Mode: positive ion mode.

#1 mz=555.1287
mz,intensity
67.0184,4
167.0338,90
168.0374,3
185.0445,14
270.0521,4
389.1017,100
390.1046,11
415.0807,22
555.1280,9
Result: No confident formula. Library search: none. Elutes at 261 s.

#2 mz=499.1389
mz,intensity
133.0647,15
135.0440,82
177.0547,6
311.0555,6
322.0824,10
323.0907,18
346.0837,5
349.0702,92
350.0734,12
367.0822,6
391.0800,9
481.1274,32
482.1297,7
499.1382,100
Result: No confident formula. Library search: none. Elutes at 283 s.

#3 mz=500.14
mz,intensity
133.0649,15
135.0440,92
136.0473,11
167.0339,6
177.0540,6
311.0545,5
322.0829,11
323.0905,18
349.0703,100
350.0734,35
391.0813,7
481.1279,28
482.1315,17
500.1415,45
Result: Best ion formula, uncertain: C29H23O8+. The selected precursor is its M+1 isotope peak. Elutes at 284 s.

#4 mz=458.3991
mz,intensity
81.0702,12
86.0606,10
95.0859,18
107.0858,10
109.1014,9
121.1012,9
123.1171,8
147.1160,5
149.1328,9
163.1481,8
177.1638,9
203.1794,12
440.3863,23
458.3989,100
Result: Low-mass fragments fit 163.1481 C12H19+, 149.1328 C11H17+, 123.1171 C9H15+, 109.1014 C8H13+, 107.0858 C8H11+, 95.0859 C7H11+, 86.0606 C4H8NO+, 81.0702 C6H9+. No confident formula. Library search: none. Elutes at 254 s.

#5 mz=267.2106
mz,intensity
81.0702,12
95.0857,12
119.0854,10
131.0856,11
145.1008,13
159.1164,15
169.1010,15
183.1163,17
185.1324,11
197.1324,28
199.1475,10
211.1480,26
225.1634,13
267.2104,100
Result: Low-mass fragments fit 169.1010 C13H13+, 145.1008 C11H13+, 131.0856 C10H11+, 119.0854 C9H11+, 95.0857 C7H11+, 81.0702 C6H9+. No confident formula. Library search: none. Elutes at 261 s.

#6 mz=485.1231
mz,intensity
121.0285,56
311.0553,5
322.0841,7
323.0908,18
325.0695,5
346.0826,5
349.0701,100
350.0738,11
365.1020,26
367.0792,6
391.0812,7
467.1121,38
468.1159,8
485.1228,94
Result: No confident formula. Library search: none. Elutes at 243 s.

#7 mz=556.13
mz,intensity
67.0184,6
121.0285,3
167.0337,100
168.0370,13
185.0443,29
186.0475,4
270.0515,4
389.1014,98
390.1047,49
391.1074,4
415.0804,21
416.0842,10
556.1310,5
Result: Best ion formula, uncertain: C31H23O10+. The selected precursor is its M+1 isotope peak. Elutes at 261 s.

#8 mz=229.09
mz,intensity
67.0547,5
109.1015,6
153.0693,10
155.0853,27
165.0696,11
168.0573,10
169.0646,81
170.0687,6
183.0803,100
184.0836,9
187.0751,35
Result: Likely calcium adduct ion: CaC13H17O+. Elutes at 273 s.

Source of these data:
Organism: Euphorbiaceae
Acquired on: Q-Exactive Plus
Preparation in this study: Crude EtOAc extracts of plant material; LC-MS/MS on Q-Exactive Plus, data-dependent MS2, positive ionisation.
Sample: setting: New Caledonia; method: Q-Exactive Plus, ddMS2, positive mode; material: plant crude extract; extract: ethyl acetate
Project: New Caledonian Euphorbiaceae part2
